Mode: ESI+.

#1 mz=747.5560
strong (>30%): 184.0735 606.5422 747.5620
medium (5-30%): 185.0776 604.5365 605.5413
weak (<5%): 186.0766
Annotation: Ranked ion formulas (unconfirmed): C40H81N2O6P2+ (100% of fragment height). Retention time: 425 s.

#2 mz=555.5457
strong (>30%): 537.5330 [C34H69N2O2+ (H2O lost)]
medium (5-30%): 264.2671 [C18H34N+] 265.2704 266.2751 267.2773 519.5245 [C34H67N2O+ (2 H2O lost)] 535.5276 555.5451 [C34H71N2O3+ (precursor)]
weak (<5%): 253.2735 283.2842 284.2863 507.5264
Annotation: Ion formula probably C34H71N2O3+. This ion alone may not settle the call. Estimated probability 0.57. Retention time: 429 s.

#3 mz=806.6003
strong (>30%): 184.0735 [C5H15NO4P+] 748.6196
medium (5-30%): 361.2700 387.2835 415.3212 [C27H43O3+] 420.3227 [C22H47NO4P+] 446.3407 [C24H49NO4P+] 586.5829 665.5643 [C41H78O4P+] 665.5899 [C45H77O3+]
weak (<5%): 387.3064 [C29H39+] 392.2939 623.4977 [C34H72O7P+] 747.5049
Annotation: Ion formula probably C47H85NO7P+. Estimated probability 0.54. Retention time: 475 s.

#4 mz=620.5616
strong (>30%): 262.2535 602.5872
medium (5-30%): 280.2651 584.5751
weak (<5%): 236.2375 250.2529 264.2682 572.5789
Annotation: The ion is C39H74NO4+. Some main peaks are unassigned, so the spectrum may be mixed. Retention time: 483 s.

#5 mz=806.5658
strong (>30%): 806.5672 [C46H81NO8P+ (precursor)]
medium (5-30%): 184.0728 [C5H15NO4P+]
weak (<5%): 125.0017 509.4042 519.4591 577.4924 589.4864 623.5035 623.6305 665.5930 747.4728 747.5029 747.6211 750.5714 763.5486 764.5552 [C44H79NO7P+ (C2H2O lost)] 771.6406 787.6645 788.6650 789.6669 801.6785 802.6951 803.6837
Annotation: Likely formula C46H80NO8P ([M+H]+, ion C46H81NO8P+). Estimated probability 0.73. Retention time: 499 s.

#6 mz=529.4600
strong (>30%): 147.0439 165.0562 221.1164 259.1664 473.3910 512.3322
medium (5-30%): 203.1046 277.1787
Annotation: The ion is C35H61O3+. This scan alone may not settle the call. Retention time: 500 s.

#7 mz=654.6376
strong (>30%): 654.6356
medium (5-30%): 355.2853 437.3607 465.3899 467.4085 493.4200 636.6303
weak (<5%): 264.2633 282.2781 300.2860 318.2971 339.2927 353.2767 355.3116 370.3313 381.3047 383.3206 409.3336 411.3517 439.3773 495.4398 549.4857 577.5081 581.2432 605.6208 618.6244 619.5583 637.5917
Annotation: Probably Cer 41:0;O3, C41H83NO4, as [M+H]+. Retention time: 508 s.

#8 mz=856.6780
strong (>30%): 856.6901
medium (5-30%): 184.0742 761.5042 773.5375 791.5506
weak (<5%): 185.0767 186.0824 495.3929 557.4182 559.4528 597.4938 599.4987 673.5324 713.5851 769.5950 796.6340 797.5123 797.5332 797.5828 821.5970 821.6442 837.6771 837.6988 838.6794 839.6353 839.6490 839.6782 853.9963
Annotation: Ion formula probably C49H95NO8P+. Retention time: 528 s.

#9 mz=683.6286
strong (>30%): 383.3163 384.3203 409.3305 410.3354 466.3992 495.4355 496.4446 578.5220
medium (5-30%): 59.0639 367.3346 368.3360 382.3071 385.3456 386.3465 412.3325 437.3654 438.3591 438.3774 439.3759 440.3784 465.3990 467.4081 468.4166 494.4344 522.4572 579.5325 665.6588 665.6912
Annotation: Ion formula probably C41H83N2O5+. This ion alone may not settle the call. Retention time: 532 s.

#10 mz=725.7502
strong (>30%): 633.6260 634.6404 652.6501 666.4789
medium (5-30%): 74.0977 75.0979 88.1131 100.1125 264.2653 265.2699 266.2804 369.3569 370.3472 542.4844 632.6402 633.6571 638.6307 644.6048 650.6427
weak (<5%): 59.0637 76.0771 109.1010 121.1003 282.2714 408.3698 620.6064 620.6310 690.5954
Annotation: Low-mass fragments fit 100.1125 C6H14N+, 88.1131 C5H14N+. Retention time: 532 s.

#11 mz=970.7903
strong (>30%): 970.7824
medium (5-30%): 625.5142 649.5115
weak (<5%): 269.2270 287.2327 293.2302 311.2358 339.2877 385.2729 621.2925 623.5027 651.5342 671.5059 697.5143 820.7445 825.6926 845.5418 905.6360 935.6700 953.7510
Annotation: The ion is C63H104NO6+. This scan alone may not settle the call. Retention time: 604 s.

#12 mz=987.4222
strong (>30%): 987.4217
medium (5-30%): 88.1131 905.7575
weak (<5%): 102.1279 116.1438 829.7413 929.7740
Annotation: Low-mass fragments fit 116.1438 C7H18N+, 102.1279 C6H16N+, 88.1131 C5H14N+. Retention time: 627 s.

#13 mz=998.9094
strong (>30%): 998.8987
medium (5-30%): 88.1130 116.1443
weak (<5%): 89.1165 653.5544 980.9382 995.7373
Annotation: Low-mass fragments fit 116.1443 C7H18N+, 88.1130 C5H14N+. Retention time: 627 s.

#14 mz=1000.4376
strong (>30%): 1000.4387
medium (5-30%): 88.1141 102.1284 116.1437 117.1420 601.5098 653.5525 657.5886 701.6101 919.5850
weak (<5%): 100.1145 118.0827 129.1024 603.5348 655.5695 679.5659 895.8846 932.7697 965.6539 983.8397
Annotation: Low-mass fragments fit 116.1437 C7H18N+, 102.1284 C6H16N+. Retention time: 627 s.

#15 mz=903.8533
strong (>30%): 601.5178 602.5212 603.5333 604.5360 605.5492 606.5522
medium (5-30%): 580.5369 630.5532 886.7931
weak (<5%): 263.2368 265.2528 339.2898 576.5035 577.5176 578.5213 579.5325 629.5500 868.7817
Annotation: Ion formula probably C57H111N2O5+. This ion alone may not settle the call. Retention time: 638 s.

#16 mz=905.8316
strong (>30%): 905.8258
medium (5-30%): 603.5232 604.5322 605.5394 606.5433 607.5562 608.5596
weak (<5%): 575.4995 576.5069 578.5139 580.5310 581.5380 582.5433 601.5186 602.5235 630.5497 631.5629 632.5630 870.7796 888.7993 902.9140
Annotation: Ion formula probably C57H110NO6+. The selected precursor is its M+1 isotope peak. Estimated probability 0.73. Retention time: 639 s.

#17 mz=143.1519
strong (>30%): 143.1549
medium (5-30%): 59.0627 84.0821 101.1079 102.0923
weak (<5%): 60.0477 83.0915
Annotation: Likely formula C8H18N2 ([M+H]+, ion C8H19N2+). Retention time: 663 s.

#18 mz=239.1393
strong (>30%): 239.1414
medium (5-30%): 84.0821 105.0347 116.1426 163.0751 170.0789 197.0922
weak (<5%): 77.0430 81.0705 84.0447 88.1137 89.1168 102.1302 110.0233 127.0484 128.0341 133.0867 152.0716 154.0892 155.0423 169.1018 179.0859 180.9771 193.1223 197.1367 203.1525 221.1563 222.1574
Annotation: Losses from the precursor: C3H6 to 197.0922. Low-mass fragments fit 152.0716 C8H10NO2+, 133.0867 C6H13O3+, 128.0341 C5H6NO3+, 110.0233 C5H4NO2+, 84.0447 C4H6NO+, 81.0705 C6H9+. Retention time: 671 s.

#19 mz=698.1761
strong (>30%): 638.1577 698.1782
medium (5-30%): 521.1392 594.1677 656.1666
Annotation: Ranked ion formulas (unconfirmed): C26H36NO21+ (100% of fragment height). Losses from the precursor: C2H4O2 to 638.1577. Retention time: 724 s.

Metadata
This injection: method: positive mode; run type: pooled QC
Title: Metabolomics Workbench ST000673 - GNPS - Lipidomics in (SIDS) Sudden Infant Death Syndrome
